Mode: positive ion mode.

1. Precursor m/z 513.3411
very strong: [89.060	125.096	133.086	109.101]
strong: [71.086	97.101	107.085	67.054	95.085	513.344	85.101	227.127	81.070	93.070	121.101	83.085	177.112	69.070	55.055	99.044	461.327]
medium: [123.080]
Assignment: Best ion formula, uncertain: C26H50NaO8+. This scan alone may not settle the call. Confidence 0.57. Retention time: 6.0 min.
Peak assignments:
- 55.055 C4H7+
- 67.054 C5H7+
- 69.070 C5H9+
- 71.086 C5H11+
- 81.070 C6H9+
- 83.085 C6H11+
- 85.101 C6H13+
- 89.060 C4H9O2+
- 93.070 C7H9+
- 95.085 C7H11+
- 97.101 C7H13+
- 99.044 C5H7O2+
- 107.085 C8H11+
- 109.101 C8H13+
- 121.101 C9H13+
- 123.080 C8H11O+
- 125.096 C8H13O+
- 133.086 C6H13O3+
- 177.112 C8H17O4+
- 227.127 C12H19O4+
- 513.344 precursor

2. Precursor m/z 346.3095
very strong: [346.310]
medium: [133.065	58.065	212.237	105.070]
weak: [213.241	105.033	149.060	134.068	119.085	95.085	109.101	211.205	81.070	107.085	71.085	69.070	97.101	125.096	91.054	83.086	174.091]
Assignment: Likely formula C23H40NO ([M]+, ion C23H40NO+). Confidence 0.85. Retention time: 6.1 min.
Peak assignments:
- 58.065 C3H8N+
- 95.085 C7H11+
- 105.033 C7H5O+
- 105.070 C8H9+
- 119.085 C9H11+
- 133.065 C9H9O+
- 212.237 C14H30N+
- 346.310 precursor
Candidates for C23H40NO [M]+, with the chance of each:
- CCCCCCCCCCCC[N+](C)(C)Cc1ccc(C(C)=O)cc1 (in silico) (0.20)
- dodecyl-dimethyl-[(2R)-1-oxo-1-phenylpropan-2-yl]azanium, CCCCCCCCCCCC[N+](C)(C)C(C)C(=O)c1ccccc1 (0.03)
- something else (0.77)

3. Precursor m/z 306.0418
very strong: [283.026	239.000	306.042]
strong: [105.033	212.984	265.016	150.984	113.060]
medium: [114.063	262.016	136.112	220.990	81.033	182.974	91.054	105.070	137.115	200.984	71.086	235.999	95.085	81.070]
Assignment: Likely iron adduct ion: FeC13H16NO4+. Confidence 0.60. Retention time: 6.0 min.

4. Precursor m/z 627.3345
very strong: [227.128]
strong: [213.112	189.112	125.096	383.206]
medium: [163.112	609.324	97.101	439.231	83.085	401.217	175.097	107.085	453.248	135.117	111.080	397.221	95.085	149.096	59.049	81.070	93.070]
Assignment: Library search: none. Formula candidates: C30H52NaO12+ (100% of fragment height). Top candidate: [M+Na]+ of C30H52O12. Assuming C30H52NaO12+: fragments: 609.324 C30H50NaO11+, 453.248 C24H37O8+, 401.217 C20H33O8+, 397.221 C21H33O7+, 383.206 C20H31O7+, 227.128 C12H19O4+, 213.112 C11H17O4+, 189.112 C9H17O4+, 175.097 C8H15O4+, 163.112 C11H15O+, 149.096 C10H13O+, 135.117 C10H15+, 125.096 C8H13O+, 111.080 C7H11O+, 107.085 C8H11+, 97.101 C7H13+, 95.085 C7H11+, 93.070 C7H9+, 83.085 C6H11+, 81.070 C6H9+, 59.049 C3H7O+. Mass differences fit H2O to 609.324. Retention time: 6.0 min.

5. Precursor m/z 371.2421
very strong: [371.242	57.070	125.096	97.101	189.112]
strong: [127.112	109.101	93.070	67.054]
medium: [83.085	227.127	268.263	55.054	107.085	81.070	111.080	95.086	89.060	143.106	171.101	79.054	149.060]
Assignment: Best ion formula, uncertain: C20H35O6+. Confidence 0.88. Retention time: 6.0 min.
Peak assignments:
- 55.054 C4H7+
- 57.070 C4H9+
- 67.054 C5H7+
- 79.054 C6H7+
- 81.070 C6H9+
- 83.085 C6H11+
- 89.060 C4H9O2+
- 93.070 C7H9+
- 95.086 C7H11+
- 97.101 C7H13+
- 107.085 C8H11+
- 109.101 C8H13+
- 111.080 C7H11O+
- 125.096 C8H13O+
- 127.112 C8H15O+
- 143.106 C8H15O2+
- 149.060 C9H9O2+
- 171.101 C9H15O3+
- 189.112 C9H17O4+
- 227.127 C12H19O4+
- 371.242 precursor

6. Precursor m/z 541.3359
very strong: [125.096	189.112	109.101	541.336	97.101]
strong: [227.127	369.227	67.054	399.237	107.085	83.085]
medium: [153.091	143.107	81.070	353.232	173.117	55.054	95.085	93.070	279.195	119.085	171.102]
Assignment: Best ion formula, uncertain: C29H49O9+. This scan alone may not settle the call. Confidence 0.70. Retention time: 6.0 min.
Peak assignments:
- 55.054 C4H7+
- 67.054 C5H7+
- 81.070 C6H9+
- 83.085 C6H11+
- 93.070 C7H9+
- 95.085 C7H11+
- 97.101 C7H13+
- 107.085 C8H11+
- 109.101 C8H13+
- 119.085 C9H11+
- 125.096 C8H13O+
- 143.107 C8H15O2+
- 153.091 C9H13O2+
- 171.102 C9H15O3+
- 173.117 C9H17O3+
- 189.112 C9H17O4+
- 227.127 C12H19O4+
- 279.195 C17H27O3+
- 353.232 C20H33O5+
- 369.227 C20H33O6+
- 399.237 C21H35O7+
- 541.336 precursor

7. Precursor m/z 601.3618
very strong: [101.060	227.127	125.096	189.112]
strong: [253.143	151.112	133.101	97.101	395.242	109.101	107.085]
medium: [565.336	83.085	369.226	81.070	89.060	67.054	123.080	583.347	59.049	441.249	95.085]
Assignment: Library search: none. Formula: undetermined. Small ions: 151.112 C10H15O+, 133.101 C10H13+, 125.096 C8H13O+, 123.080 C8H11O+, 109.101 C8H13+, 107.085 C8H11+, 101.060 C5H9O2+, 97.101 C7H13+, 95.085 C7H11+, 89.060 C4H9O2+, 83.085 C6H11+, 81.070 C6H9+, 67.054 C5H7+, 59.049 C3H7O+. Possible markers: 89.060 (polyethylene glycol unit). Retention time: 6.0 min.

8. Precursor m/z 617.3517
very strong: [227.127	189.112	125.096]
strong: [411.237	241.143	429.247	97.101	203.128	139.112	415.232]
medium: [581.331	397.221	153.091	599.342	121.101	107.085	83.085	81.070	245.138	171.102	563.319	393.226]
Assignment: Best ion formula, uncertain: C31H53O12+. Retention time: 6.0 min.
Peak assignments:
- 81.070 C6H9+
- 83.085 C6H11+
- 97.101 C7H13+
- 107.085 C8H11+
- 121.101 C9H13+
- 125.096 C8H13O+
- 139.112 C9H15O+
- 153.091 C9H13O2+
- 171.102 C9H15O3+
- 189.112 C9H17O4+
- 203.128 C10H19O4+
- 227.127 C12H19O4+
- 241.143 C13H21O4+
- 245.138 C12H21O5+
- 393.226 C22H33O6+
- 397.221 C21H33O7+
- 411.237 C22H35O7+
- 415.232 C21H35O8+
- 429.247 C22H37O8+
- 563.319 C31H47O9+ loss of 3 H2O
- 581.331 C31H49O10+ loss of 2 H2O
- 599.342 C31H51O11+ loss of H2O

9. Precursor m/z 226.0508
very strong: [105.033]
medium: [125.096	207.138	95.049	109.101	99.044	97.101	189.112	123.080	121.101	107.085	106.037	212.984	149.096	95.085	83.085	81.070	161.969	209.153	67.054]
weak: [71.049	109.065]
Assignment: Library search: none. Formula: undetermined. Retention time: 6.0 min.

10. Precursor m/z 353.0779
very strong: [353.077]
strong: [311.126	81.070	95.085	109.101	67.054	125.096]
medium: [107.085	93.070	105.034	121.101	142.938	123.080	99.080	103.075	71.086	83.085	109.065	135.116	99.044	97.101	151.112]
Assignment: Likely formula C18H18O5 ([M+K]+, ion C18H18KO5+). This scan alone may not settle the call. Confidence 0.72. Retention time: 6.0 min.
Peak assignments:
- 67.054 C5H7+
- 71.086 C5H11+
- 81.070 C6H9+
- 83.085 C6H11+
- 93.070 C7H9+
- 95.085 C7H11+
- 97.101 C7H13+
- 99.044 C5H7O2+
- 99.080 C6H11O+
- 103.075 C5H11O2+
- 105.034 C7H5O+
- 107.085 C8H11+
- 109.065 C7H9O+
- 109.101 C8H13+
- 121.101 C9H13+
- 123.080 C8H11O+
- 125.096 C8H13O+
- 135.116 C10H15+
- 142.938 C2KO5+
- 151.112 C10H15O+
- 353.077 precursor

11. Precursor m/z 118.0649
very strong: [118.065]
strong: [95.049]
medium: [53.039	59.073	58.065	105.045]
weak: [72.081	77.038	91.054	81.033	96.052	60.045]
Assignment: Composition C8H8N+; not identified further. Retention time: 6.0 min.

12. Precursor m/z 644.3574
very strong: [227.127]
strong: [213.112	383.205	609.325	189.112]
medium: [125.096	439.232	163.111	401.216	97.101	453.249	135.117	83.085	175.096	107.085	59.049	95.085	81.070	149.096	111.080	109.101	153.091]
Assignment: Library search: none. Formula candidates: C31H54N3O9S+ (94% of fragment height). Small ions: 163.111 C11H15O+, 149.096 C10H13O+, 135.117 C10H15+, 125.096 C8H13O+, 111.080 C7H11O+, 109.101 C8H13+, 107.085 C8H11+, 97.101 C7H13+, 95.085 C7H11+, 83.085 C6H11+, 81.070 C6H9+, 59.049 C3H7O+. Retention time: 6.0 min.

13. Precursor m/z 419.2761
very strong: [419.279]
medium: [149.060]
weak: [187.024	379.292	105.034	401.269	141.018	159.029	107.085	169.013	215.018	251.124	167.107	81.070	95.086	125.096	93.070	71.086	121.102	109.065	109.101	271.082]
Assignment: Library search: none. Formula: undetermined. Small ions: 167.107 C10H15O2+, 159.029 C6H7O5+, 141.018 C6H5O4+, 125.096 C8H13O+, 121.102 C9H13+, 109.101 C8H13+, 109.065 C7H9O+, 107.085 C8H11+, 95.086 C7H11+, 93.070 C7H9+, 81.070 C6H9+, 71.086 C5H11+. Retention time: 6.0 min.

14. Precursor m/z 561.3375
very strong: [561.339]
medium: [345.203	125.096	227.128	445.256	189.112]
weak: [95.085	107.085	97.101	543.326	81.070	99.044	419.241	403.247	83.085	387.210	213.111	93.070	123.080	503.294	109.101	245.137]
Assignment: Best ion formula, uncertain: C30H50NaO8+. This scan alone may not settle the call. Confidence 0.70. Retention time: 6.0 min.
Peak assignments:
- 81.070 C6H9+
- 83.085 C6H11+
- 93.070 C7H9+
- 95.085 C7H11+
- 97.101 C7H13+
- 99.044 C5H7O2+
- 107.085 C8H11+
- 109.101 C8H13+
- 123.080 C8H11O+
- 125.096 C8H13O+
- 189.112 C9H17O4+
- 227.128 C12H19O4+
- 245.137 C10H22NaO5+
- 345.203 C19H30NaO4+
- 403.247 C24H35O5+
- 419.241 C22H36NaO6+
- 445.256 C24H38NaO6+
- 561.339 precursor

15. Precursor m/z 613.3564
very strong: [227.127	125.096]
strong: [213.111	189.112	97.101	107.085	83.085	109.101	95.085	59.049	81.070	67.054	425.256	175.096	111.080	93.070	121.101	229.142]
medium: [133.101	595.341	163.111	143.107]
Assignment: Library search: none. Formula candidates: C32H53O11+ (88% of fragment height); C31H50N4NaO7+ (96% of fragment height). Small ions: 163.111 C11H15O+, 143.107 C8H15O2+, 133.101 C10H13+, 125.096 C8H13O+, 121.101 C9H13+, 111.080 C7H11O+, 109.101 C8H13+, 107.085 C8H11+, 97.101 C7H13+, 95.085 C7H11+, 93.070 C7H9+, 83.085 C6H11+, 81.070 C6H9+, 67.054 C5H7+, 59.049 C3H7O+. Retention time: 6.0 min.

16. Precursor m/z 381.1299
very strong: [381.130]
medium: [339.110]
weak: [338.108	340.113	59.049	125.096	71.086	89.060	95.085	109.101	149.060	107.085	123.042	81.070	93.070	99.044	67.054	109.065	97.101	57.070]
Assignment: Composition C20H22NaO6+; not identified further. This ion alone may not settle the call. Retention time: 6.0 min.

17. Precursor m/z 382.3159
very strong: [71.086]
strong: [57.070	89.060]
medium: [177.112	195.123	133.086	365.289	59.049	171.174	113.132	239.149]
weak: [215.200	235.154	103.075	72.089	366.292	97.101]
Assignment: [M+NH4]+ of C19H40O6; a weak lead is 3,6,9,12,15-Pentaoxatetracosan-1-ol, CCCCCCCCCOCCOCCOCCOCCOCCO or something close to it. Class: Organooxygen compounds. Confidence 0.51. Retention time: 6.1 min.
Peak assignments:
- 57.070 C4H9+
- 59.049 C3H7O+
- 71.086 C5H11+
- 89.060 C4H9O2+
- 113.132 C8H17+
- 133.086 C6H13O3+
- 171.174 C11H23O+
- 177.112 C8H17O4+
- 195.123 C8H19O5+
- 239.149 C10H23O6+
- 365.289 C19H41O6+ loss of NH3

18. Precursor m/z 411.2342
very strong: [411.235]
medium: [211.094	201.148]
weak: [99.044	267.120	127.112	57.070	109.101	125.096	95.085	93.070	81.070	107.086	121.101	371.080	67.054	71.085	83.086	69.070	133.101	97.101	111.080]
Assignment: Best ion formula, uncertain: C20H36NaO7+. Retention time: 6.0 min.
Peak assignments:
- 57.070 C4H9+
- 67.054 C5H7+
- 69.070 C5H9+
- 71.085 C5H11+
- 81.070 C6H9+
- 83.086 C6H11+
- 93.070 C7H9+
- 95.085 C7H11+
- 97.101 C7H13+
- 99.044 C5H7O2+
- 107.086 C8H11+
- 109.101 C8H13+
- 111.080 C7H11O+
- 121.101 C9H13+
- 125.096 C8H13O+
- 127.112 C8H15O+
- 133.101 C10H13+
- 201.148 C11H21O3+
- 211.094 C9H16NaO4+
- 267.120 C12H20NaO5+
- 411.235 precursor

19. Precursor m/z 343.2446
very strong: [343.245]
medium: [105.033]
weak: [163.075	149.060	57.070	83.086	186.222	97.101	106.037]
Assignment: Best ion formula, uncertain: C17H36NaO5+. This ion alone may not settle the call. Retention time: 6.0 min.

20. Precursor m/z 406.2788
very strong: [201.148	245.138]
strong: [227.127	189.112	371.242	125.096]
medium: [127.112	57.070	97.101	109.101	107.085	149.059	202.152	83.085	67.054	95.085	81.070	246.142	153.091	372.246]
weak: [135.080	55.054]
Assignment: Best ion formula, uncertain: C20H40NO7+. Retention time: 6.0 min.
Peak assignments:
- 55.054 C4H7+
- 57.070 C4H9+
- 67.054 C5H7+
- 81.070 C6H9+
- 83.085 C6H11+
- 95.085 C7H11+
- 97.101 C7H13+
- 107.085 C8H11+
- 109.101 C8H13+
- 125.096 C8H13O+
- 127.112 C8H15O+
- 135.080 C9H11O+
- 149.059 C9H9O2+
- 153.091 C9H13O2+
- 189.112 C9H17O4+
- 201.148 C11H21O3+
- 245.138 C12H21O5+
- 371.242 C20H35O6+ loss of H2O + NH3

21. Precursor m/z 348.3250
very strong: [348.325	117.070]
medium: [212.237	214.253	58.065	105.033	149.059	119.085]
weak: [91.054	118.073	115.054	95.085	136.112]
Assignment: Composition C23H42NO+; not identified further. This scan alone may not settle the call. Confidence 0.92. Retention time: 6.0 min.
Peak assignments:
- 58.065 C3H8N+
- 91.054 C7H7+
- 105.033 C7H5O+
- 117.070 C9H9+
- 119.085 C9H11+
- 212.237 C14H30N+
- 214.253 C14H32N+
- 348.325 precursor
Candidates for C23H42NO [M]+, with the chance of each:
- CCCCCCCCCCCC[N+](C)(C)C(C)C(O)c1ccccc1 (0.19)
- something else (0.81)

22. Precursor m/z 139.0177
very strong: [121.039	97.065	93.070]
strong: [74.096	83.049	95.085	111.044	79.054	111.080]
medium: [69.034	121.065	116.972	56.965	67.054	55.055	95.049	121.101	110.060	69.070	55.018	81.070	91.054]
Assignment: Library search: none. Formula: undetermined. Small ions: 55.055 C4H7+. Retention time: 6.0 min.

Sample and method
Source given for the study: built environment
Acquired on: Q Exactive
Run details: setting: office building; extract: 50% ethanol; material: plastic surface swab; method: C18 positive ESI Q Exactive Plus; surface location: counter top
Title: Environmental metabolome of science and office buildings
